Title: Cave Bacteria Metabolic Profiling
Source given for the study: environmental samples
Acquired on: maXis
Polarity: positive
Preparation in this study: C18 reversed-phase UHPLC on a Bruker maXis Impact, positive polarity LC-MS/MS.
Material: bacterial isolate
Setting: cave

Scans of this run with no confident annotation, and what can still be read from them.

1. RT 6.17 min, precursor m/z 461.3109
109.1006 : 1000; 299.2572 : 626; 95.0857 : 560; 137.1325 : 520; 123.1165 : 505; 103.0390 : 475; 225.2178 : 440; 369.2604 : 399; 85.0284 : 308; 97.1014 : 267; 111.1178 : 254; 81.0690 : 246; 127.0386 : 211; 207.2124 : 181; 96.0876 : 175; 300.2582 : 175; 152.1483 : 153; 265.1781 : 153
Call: Tentative composition C24H45O8+.
Peak assignments: 369.2604 C21H37O5+ loss of C3H8O3; 299.2572 C18H35O3+ loss of C6H10O5; 207.2124 C15H27+; 137.1325 C10H17+; 127.0386 C6H7O3+; 123.1165 C9H15+; 111.1178 C8H15+; 109.1006 C8H13+; 103.0390 C4H7O3+; 97.1014 C7H13+; 95.0857 C7H11+; 85.0284 C4H5O2+; 81.0690 C6H9+

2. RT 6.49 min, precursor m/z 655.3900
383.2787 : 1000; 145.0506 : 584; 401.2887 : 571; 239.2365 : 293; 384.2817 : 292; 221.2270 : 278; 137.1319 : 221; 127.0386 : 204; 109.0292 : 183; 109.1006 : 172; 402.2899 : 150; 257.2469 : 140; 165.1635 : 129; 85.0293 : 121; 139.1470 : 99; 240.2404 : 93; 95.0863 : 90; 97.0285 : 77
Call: Tentative composition C31H59O14+.
Peak assignments: 401.2887 C22H41O6+; 383.2787 C22H39O5+; 257.2469 C16H33O2+; 239.2365 C16H31O+; 221.2270 C16H29+; 165.1635 C12H21+; 145.0506 C6H9O4+; 139.1470 C10H19+; 137.1319 C10H17+; 127.0386 C6H7O3+; 109.1006 C8H13+; 109.0292 C6H5O2+; 97.0285 C5H5O2+; 95.0863 C7H11+; 85.0293 C4H5O2+

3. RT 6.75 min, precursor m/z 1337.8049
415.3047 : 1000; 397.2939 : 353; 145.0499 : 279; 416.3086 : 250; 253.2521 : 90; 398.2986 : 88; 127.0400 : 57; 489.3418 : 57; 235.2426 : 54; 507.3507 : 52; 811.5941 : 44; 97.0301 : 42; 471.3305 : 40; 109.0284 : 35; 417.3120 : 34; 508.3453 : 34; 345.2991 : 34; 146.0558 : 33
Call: Tentative composition C64H121O28+.
Peak assignments: 253.2521 C17H33O+; 235.2426 C17H31+; 145.0499 C6H9O4+; 127.0400 C6H7O3+; 97.0301 C5H5O2+

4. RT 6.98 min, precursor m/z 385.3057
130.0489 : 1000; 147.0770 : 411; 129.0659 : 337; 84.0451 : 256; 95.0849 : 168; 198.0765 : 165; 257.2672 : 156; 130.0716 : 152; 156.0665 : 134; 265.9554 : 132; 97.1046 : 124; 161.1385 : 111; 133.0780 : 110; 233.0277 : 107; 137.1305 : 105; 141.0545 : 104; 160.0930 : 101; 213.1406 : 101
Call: Likely Gln-C16:0, CCCCCCCCCCCCCCCC(=O)NC(CCC(N)=O)C(=O)O or a close isomer (C21H40N2O4, [M+H]+).
Peak assignments: 198.0765 C9H12NO4+ loss of C12H29N; 156.0665 C7H10NO3+; 147.0770 C5H11N2O3+; 141.0545 C7H9O3+; 133.0780 C8H9N2+; 130.0489 C5H8NO3+; 129.0659 C5H9N2O2+; 95.0849 C7H11+; 84.0451 C4H6NO+
Structure candidates for C21H40N2O4 [M+H]+, most likely first: Gln-C16:0, CCCCCCCCCCCCCCCC(=O)NC(CCC(N)=O)C(=O)O, p=43%; CCCCC(C(=O)NC(CCC(N)=O)C(=O)O)C(C)(CCCC)CCCC, p=4%; none of these, p=53%

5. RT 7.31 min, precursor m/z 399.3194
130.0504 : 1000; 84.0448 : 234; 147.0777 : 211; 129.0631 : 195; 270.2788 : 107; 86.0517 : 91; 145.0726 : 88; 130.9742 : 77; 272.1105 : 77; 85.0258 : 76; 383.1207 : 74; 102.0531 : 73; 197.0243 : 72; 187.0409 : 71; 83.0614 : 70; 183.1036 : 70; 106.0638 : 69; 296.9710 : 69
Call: Ion C22H43N2O4+, likely [M+H]+ of C22H42N2O4; structure open. Likely class: Carboxylic acids and derivatives.
Peak assignments: 270.2788 C17H36NO+ loss of C5H7NO3; 147.0777 C5H11N2O3+; 130.0504 C5H8NO3+; 106.0638 C7H8N+; 102.0531 C4H8NO2+; 84.0448 C4H6NO+; 83.0614 C4H7N2+
Structure candidates for C22H42N2O4 [M+H]+, most likely first: 5-amino-2-(heptadecanoylamino)-5-oxopentanoic acid, CCCCCCCCCCCCCCCCC(=O)NC(CCC(N)=O)C(=O)O (in silico), p=5%; CCCCCCCCCCCCCC(=O)NC(CCC(N)=O)C(=O)OC(C)C, p=3%; none of these, p=92%

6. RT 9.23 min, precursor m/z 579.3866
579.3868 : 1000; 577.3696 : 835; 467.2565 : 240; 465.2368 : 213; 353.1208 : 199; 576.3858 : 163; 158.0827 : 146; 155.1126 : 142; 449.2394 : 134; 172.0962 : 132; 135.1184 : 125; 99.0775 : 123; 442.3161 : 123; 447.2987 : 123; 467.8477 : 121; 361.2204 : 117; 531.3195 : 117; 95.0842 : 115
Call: Fragments with one fitting formula: 135.1184 C10H15+. Formula: undetermined. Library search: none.
